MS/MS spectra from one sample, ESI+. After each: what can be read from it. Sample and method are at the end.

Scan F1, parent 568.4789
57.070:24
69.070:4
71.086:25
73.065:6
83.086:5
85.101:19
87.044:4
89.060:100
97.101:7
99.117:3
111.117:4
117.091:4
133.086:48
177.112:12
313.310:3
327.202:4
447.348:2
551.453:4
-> [M+NH4]+ of C30H62O8; a weak lead is CCCCCCCCCCCCCCCCOCCOCCOCCOCCOCCOCCOCCO or something close to it. Likely class: Organooxygen compounds. tR 5.9 min.
Annotated peaks: 57.070 = C4H9+; 71.086 = C5H11+; 73.065 = C4H9O+; 83.086 = C6H11+; 85.101 = C6H13+; 97.101 = C7H13+; 117.091 = C6H13O2+; 327.202 = C14H31O8+; 551.453 = C30H63O8+
Candidates for C30H62O8 [M+NH4]+, with the chance of each: CCCCCCCCCCCCCCCCOCCOCCOCCOCCOCCOCCOCCO 0.66; none of these 0.34

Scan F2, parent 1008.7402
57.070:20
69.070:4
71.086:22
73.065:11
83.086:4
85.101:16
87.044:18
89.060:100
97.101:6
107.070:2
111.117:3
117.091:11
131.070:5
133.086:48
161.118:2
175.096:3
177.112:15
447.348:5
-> [M+NH4]+ of C50H102O18; a weak lead is CCCCCCCCCCCCCCCCOCCOCCOCCOCCOCCOCCOCCOCCOCCOCCOCCOCCOCCOCCOCCOCCOCCO or something close to it. tR 5.9 min.
Annotated peaks: 57.070 = C4H9+; 69.070 = C5H9+; 71.086 = C5H11+; 73.065 = C4H9O+; 83.086 = C6H11+; 85.101 = C6H13+; 87.044 = C4H7O2+; 89.060 = C4H9O2+; 97.101 = C7H13+; 117.091 = C6H13O2+; 131.070 = C6H11O3+; 133.086 = C6H13O3+; 177.112 = C8H17O4+; 447.348 = C28H47O4+
Candidates for C50H102O18 [M+NH4]+, with the chance of each: CCCCCCCCCCCCCCCCOCCOCCOCCOCCOCCOCCOCCOCCOCCOCCOCCOCCOCCOCCOCCOCCOCCO 0.55; none of these 0.45

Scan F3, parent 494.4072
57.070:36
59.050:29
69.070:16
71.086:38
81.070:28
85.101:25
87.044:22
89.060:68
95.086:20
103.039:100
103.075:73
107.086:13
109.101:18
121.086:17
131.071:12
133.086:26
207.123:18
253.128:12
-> Likely formula C26H52O7 ([M+NH4]+, ion C26H56NO7+). This scan alone may not settle the call. tR 5.9 min.
Annotated peaks: 57.070 = C4H9+; 59.050 = C3H7O+; 69.070 = C5H9+; 71.086 = C5H11+; 81.070 = C6H9+; 85.101 = C6H13+; 87.044 = C4H7O2+; 95.086 = C7H11+; 103.039 = C4H7O3+; 103.075 = C5H11O2+; 107.086 = C8H11+; 109.101 = C8H13+; 131.071 = C6H11O3+; 207.123 = C9H19O5+; 253.128 = C10H21O7+
Candidates for C26H52O7 [M+NH4]+, with the chance of each: CCCCCCCCCCCCCCCC(=O)OCCOCCOCCOCCOCCO 0.38; none of these 0.62

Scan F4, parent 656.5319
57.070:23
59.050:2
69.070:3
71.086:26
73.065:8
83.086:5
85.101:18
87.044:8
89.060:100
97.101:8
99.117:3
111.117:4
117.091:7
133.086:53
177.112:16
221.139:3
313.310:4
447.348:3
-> Likely CCCCCCCCCCCCCCCCOCCOCCOCCOCCOCCOCCOCCOCCOCCO or a close isomer (C34H70O10, [M+NH4]+). Likely class: Organooxygen compounds. tR 5.9 min.
Annotated peaks: 57.070 = C4H9+; 71.086 = C5H11+; 73.065 = C4H9O+; 83.086 = C6H11+; 85.101 = C6H13+; 87.044 = C4H7O2+; 97.101 = C7H13+; 117.091 = C6H13O2+
Candidates for C34H70O10 [M+NH4]+, with the chance of each: CCCCCCCCCCCCCCCCOCCOCCOCCOCCOCCOCCOCCOCCOCCO 0.71; none of these 0.29

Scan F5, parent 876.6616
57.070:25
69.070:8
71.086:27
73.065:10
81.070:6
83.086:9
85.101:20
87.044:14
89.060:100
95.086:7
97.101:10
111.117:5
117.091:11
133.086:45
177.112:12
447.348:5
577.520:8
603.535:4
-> [M+NH4]+ of C44H90O15; a weak lead is CCCCCCCCCCCCCCCCOCCOCCOCCOCCOCCOCCOCCOCCOCCOCCOCCOCCOCCOCCO or something close to it. Likely class: Organooxygen compounds. tR 5.9 min.
Annotated peaks: 57.070 = C4H9+; 69.070 = C5H9+; 71.086 = C5H11+; 73.065 = C4H9O+; 81.070 = C6H9+; 83.086 = C6H11+; 85.101 = C6H13+; 87.044 = C4H7O2+; 89.060 = C4H9O2+; 95.086 = C7H11+; 97.101 = C7H13+; 111.117 = C8H15+; 117.091 = C6H13O2+; 133.086 = C6H13O3+; 177.112 = C8H17O4+; 447.348 = C28H47O4+
Candidates for C44H90O15 [M+NH4]+, with the chance of each: CCCCCCCCCCCCCCCCOCCOCCOCCOCCOCCOCCOCCOCCOCCOCCOCCOCCOCCOCCO 0.59; none of these 0.41

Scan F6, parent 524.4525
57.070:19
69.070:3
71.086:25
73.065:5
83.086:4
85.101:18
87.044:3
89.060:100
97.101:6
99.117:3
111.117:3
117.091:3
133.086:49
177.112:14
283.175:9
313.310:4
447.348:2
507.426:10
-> [M+NH4]+ of C28H58O7; a weak lead is CCCCCCCCCCCCCCCCOCCOCCOCCOCCOCCOCCO or something close to it. Likely class: Organooxygen compounds. tR 6.0 min.
Annotated peaks: 57.070 = C4H9+; 71.086 = C5H11+; 73.065 = C4H9O+; 83.086 = C6H11+; 85.101 = C6H13+; 97.101 = C7H13+; 283.175 = C12H27O7+; 507.426 = C28H59O7+
Candidates for C28H58O7 [M+NH4]+, with the chance of each: CCCCCCCCCCCCCCCCOCCOCCOCCOCCOCCOCCO 0.56; none of these 0.44

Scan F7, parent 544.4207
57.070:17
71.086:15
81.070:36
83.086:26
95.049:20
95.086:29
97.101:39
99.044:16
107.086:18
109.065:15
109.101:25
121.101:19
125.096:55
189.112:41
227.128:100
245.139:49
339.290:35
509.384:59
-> Tentative composition C30H58NO7+. tR 5.8 min.
Annotated peaks: 57.070 = C4H9+; 71.086 = C5H11+; 81.070 = C6H9+; 83.086 = C6H11+; 95.049 = C6H7O+; 95.086 = C7H11+; 97.101 = C7H13+; 99.044 = C5H7O2+; 107.086 = C8H11+; 109.065 = C7H9O+; 109.101 = C8H13+; 125.096 = C8H13O+; 189.112 = C9H17O4+; 227.128 = C12H19O4+; 245.139 = C12H21O5+; 339.290 = C21H39O3+; 509.384 = C30H53O6+

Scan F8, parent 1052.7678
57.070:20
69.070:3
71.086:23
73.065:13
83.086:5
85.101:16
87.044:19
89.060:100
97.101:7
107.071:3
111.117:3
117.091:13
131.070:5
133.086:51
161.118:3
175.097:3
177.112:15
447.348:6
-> [M+NH4]+ of C52H106O19; a weak lead is CCCCCCCCCCCCCCCCOCCOCCOCCOCCOCCOCCOCCOCCOCCOCCOCCOCCOCCOCCOCCOCCOCCOCCO or something close to it. Likely class: Organooxygen compounds. tR 5.9 min.
Annotated peaks: 57.070 = C4H9+; 71.086 = C5H11+; 73.065 = C4H9O+; 83.086 = C6H11+; 85.101 = C6H13+; 87.044 = C4H7O2+; 89.060 = C4H9O2+; 97.101 = C7H13+; 117.091 = C6H13O2+; 131.070 = C6H11O3+; 133.086 = C6H13O3+; 177.112 = C8H17O4+; 447.348 = C28H47O4+
Candidates for C52H106O19 [M+NH4]+, with the chance of each: CCCCCCCCCCCCCCCCOCCOCCOCCOCCOCCOCCOCCOCCOCCOCCOCCOCCOCCOCCOCCOCCOCCOCCO 0.66; none of these 0.34

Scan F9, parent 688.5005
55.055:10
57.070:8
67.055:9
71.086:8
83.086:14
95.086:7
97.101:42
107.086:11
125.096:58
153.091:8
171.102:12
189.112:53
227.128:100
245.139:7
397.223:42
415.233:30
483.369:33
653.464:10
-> Tentative composition C37H70NO10+. tR 5.9 min.
Annotated peaks: 55.055 = C4H7+; 57.070 = C4H9+; 67.055 = C5H7+; 71.086 = C5H11+; 83.086 = C6H11+; 95.086 = C7H11+; 97.101 = C7H13+; 107.086 = C8H11+; 125.096 = C8H13O+; 153.091 = C9H13O2+; 171.102 = C9H15O3+; 189.112 = C9H17O4+; 227.128 = C12H19O4+; 245.139 = C12H21O5+; 415.233 = C21H35O8+; 483.369 = C28H51O6+; 653.464 = C37H65O9+

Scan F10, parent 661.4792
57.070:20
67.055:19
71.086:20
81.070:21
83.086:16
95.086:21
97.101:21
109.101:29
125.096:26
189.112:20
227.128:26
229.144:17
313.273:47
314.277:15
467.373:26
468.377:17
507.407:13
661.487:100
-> Fragments with one fitting formula: 109.101 C8H13+, 97.101 C7H13+, 95.086 C7H11+, 83.086 C6H11+, 81.070 C6H9+, 71.086 C5H11+, 67.055 C5H7+, 57.070 C4H9+. Tentative formulas, best first: C38H65N2O7+ 0.41. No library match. tR 5.9 min.

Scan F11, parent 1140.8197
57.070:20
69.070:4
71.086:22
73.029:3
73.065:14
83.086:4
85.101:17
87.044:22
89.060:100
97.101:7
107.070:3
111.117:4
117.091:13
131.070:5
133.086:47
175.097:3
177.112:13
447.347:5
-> [M+NH4]+ of C56H114O21; a weak lead is Polyethylene glycol cetyl ether, CCCCCCCCCCCCCCCCOCCOCCOCCOCCOCCOCCOCCOCCOCCOCCOCCOCCOCCOCCOCCOCCOCCOCCOCCOCCO or something close to it. tR 5.8 min.
Annotated peaks: 57.070 = C4H9+; 71.086 = C5H11+; 73.065 = C4H9O+; 83.086 = C6H11+; 85.101 = C6H13+; 87.044 = C4H7O2+; 89.060 = C4H9O2+; 97.101 = C7H13+; 117.091 = C6H13O2+; 131.070 = C6H11O3+; 133.086 = C6H13O3+; 177.112 = C8H17O4+; 447.347 = C28H47O4+
Candidates for C56H114O21 [M+NH4]+, with the chance of each: Polyethylene glycol cetyl ether, CCCCCCCCCCCCCCCCOCCOCCOCCOCCOCCOCCOCCOCCOCCOCCOCCOCCOCCOCCOCCOCCOCCOCCOCCOCCO 0.37; none of these 0.63

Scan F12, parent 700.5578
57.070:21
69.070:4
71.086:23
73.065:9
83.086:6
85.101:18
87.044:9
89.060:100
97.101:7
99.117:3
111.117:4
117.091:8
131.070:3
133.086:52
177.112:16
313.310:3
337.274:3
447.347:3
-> [M+NH4]+ of C36H74O11; a weak lead is CCCCCCCCCCCCCCCCOCCOCCOCCOCCOCCOCCOCCOCCOCCOCCO or something close to it. Likely class: Organooxygen compounds. tR 5.9 min.
Annotated peaks: 57.070 = C4H9+; 71.086 = C5H11+; 73.065 = C4H9O+; 83.086 = C6H11+; 85.101 = C6H13+; 87.044 = C4H7O2+; 89.060 = C4H9O2+; 97.101 = C7H13+; 117.091 = C6H13O2+; 133.086 = C6H13O3+; 177.112 = C8H17O4+
Candidates for C36H74O11 [M+NH4]+, with the chance of each: CCCCCCCCCCCCCCCCOCCOCCOCCOCCOCCOCCOCCOCCOCCOCCO 0.51; none of these 0.49

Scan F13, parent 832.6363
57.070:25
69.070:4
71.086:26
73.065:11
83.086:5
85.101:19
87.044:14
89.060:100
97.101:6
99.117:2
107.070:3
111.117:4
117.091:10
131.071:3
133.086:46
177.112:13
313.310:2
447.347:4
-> [M+NH4]+ of C42H86O14; a weak lead is CCCCCCCCCCCCCCCCOCCOCCOCCOCCOCCOCCOCCOCCOCCOCCOCCOCCOCCO or something close to it. Likely class: Organooxygen compounds. tR 5.9 min.
Annotated peaks: 57.070 = C4H9+; 69.070 = C5H9+; 71.086 = C5H11+; 73.065 = C4H9O+; 83.086 = C6H11+; 85.101 = C6H13+; 87.044 = C4H7O2+; 89.060 = C4H9O2+; 97.101 = C7H13+; 117.091 = C6H13O2+; 133.086 = C6H13O3+; 177.112 = C8H17O4+
Candidates for C42H86O14 [M+NH4]+, with the chance of each: CCCCCCCCCCCCCCCCOCCOCCOCCOCCOCCOCCOCCOCCOCCOCCOCCOCCOCCO 0.56; none of these 0.44

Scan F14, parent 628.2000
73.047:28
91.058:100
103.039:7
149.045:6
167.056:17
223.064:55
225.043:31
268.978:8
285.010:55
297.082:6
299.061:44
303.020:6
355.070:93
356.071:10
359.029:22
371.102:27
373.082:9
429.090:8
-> Likely siloxane background ion. tR 5.9 min.

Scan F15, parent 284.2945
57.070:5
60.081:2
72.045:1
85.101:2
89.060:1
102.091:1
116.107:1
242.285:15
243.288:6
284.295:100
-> [M+H]+ of C18H37NO; a weak lead is N-hexadecylacetamide, CCCCCCCCCCCCCCCCNC(C)=O or something close to it. tR 6.0 min.
Annotated peaks: 57.070 = C4H9+; 60.081 = C3H10N+; 72.045 = C3H6NO+; 85.101 = C6H13+; 102.091 = C5H12NO+; 116.107 = C6H14NO+; 242.285 = C16H36N+; 284.295 = C18H38NO+ precursor
Candidates for C18H37NO [M+H]+, with the chance of each: N-hexadecylacetamide, CCCCCCCCCCCCCCCCNC(C)=O 0.60; none of these 0.40

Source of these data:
Organism: Homo sapiens
Instrument: Q Exactive
Study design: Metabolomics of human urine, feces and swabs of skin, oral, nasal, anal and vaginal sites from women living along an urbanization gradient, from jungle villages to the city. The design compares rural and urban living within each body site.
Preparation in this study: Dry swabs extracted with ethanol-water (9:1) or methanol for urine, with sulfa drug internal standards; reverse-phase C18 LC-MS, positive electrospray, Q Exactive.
Clinical group: healthy
Extract: ethanol-water (9:1)
Method: C18 positive ESI, Q Exactive
Material: nasal cavity
Project: Amerindians UrbanizationGradient
